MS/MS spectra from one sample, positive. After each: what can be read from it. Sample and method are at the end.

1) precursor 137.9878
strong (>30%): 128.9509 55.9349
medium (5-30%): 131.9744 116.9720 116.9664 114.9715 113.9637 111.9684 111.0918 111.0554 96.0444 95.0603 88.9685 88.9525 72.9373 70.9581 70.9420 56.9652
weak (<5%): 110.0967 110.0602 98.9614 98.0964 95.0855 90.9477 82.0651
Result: Reads as inorganic or metal-containing ion. Estimated probability 0.80. tR 8.8 min.

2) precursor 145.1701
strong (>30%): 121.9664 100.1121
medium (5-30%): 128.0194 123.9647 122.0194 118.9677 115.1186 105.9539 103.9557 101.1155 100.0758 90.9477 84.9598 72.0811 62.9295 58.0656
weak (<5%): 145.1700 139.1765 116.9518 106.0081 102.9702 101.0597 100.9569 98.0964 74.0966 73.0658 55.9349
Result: C8H21N2+; most likely C8H20N2 as [M+H]+. No structure assigned. Much of the strong signal is not assigned to this ion. tR 8.8 min.

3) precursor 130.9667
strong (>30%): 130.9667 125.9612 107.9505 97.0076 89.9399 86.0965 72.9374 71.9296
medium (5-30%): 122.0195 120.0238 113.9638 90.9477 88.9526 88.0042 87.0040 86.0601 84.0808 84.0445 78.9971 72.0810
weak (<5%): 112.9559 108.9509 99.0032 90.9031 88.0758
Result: Probably not a sample metabolite as such: iron adduct ion, FeC2H5NO2+. Estimated probability 0.97. tR 8.8 min.

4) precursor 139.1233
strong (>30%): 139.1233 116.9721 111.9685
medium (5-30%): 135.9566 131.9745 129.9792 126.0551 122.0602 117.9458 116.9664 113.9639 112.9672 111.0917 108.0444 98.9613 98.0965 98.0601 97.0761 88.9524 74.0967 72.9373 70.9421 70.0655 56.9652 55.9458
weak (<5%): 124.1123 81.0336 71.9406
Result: Best ion formula, uncertain: C8H15N2+. This spectrum alone may not be enough to confirm it. tR 8.8 min.

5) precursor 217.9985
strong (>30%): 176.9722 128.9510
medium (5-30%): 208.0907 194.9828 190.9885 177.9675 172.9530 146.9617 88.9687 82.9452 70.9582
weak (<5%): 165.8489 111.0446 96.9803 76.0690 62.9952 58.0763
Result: Reads as inorganic or metal-containing ion. Estimated probability 0.80. tR 8.8 min.

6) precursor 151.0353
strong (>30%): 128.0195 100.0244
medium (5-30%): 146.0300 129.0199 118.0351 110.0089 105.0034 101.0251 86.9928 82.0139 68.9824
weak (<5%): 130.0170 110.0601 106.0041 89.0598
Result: Probably not a sample metabolite as such: magnesium adduct ion, MgC5H7N2O2+. Estimated probability 0.79. tR 8.7 min.

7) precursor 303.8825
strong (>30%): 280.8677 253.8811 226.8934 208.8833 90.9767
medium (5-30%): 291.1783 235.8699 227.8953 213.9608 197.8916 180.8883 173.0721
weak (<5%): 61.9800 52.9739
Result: Reads as inorganic or metal-containing ion. Estimated probability 0.80. tR 8.8 min.

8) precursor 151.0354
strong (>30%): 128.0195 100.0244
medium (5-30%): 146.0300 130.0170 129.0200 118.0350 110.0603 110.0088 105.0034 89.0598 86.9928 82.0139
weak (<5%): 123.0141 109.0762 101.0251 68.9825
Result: Probably not a sample metabolite as such: magnesium adduct ion, MgC5H7N2O2+. Estimated probability 0.79. tR 8.9 min.

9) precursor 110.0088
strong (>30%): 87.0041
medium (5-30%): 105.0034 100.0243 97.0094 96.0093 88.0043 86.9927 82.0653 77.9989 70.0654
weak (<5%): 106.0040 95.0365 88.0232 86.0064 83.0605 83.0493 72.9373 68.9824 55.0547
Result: Probably not a sample metabolite as such: magnesium adduct ion, MgC3H4NO2+. Estimated probability 0.94. tR 8.8 min.

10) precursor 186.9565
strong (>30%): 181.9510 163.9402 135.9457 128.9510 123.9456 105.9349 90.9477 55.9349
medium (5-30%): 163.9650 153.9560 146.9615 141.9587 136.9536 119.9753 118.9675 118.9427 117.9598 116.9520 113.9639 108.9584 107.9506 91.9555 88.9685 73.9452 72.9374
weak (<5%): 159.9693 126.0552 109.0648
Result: Reads as inorganic or metal-containing ion. Estimated probability 0.80. tR 8.9 min.

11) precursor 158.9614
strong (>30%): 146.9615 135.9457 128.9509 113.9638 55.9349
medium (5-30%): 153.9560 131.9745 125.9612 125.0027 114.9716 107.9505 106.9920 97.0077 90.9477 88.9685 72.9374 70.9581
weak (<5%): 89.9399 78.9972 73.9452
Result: Reads as inorganic or metal-containing ion. Estimated probability 0.80. tR 8.9 min.

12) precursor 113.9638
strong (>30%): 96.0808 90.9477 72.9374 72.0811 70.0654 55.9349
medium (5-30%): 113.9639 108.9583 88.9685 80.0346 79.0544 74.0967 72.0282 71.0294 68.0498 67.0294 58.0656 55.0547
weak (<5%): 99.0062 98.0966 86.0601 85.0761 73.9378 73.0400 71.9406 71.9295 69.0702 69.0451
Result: Probably not a sample metabolite as such: iron adduct ion, FeC2H4NO+. This scan alone may not settle the call. Estimated probability 0.95. tR 8.7 min.

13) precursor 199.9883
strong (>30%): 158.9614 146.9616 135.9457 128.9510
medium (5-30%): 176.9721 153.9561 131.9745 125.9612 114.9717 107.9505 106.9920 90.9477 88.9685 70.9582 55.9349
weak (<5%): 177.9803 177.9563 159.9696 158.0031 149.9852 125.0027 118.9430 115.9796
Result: Reads as inorganic or metal-containing ion. Estimated probability 0.80. tR 8.8 min.

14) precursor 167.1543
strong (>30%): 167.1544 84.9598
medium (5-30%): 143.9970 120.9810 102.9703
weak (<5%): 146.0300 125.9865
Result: Best ion formula, uncertain: C10H19N2+. This spectrum alone may not be enough to confirm it. Much of the strong signal is not assigned to this ion. tR 8.8 min.

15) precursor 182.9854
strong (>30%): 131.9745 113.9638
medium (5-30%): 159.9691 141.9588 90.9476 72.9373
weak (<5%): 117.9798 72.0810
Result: Reads as inorganic or metal-containing ion. Estimated probability 0.80. tR 8.8 min.

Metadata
Organism or sample type: Mus musculus
Mass spectrometer: Q Exactive
Treatment: mono-colonized with Acinetobacter lwoffii
Material: feces
Study: Mono-Colonized GF Reporter Mice
Keywords: Germ-free, Mouse
Repository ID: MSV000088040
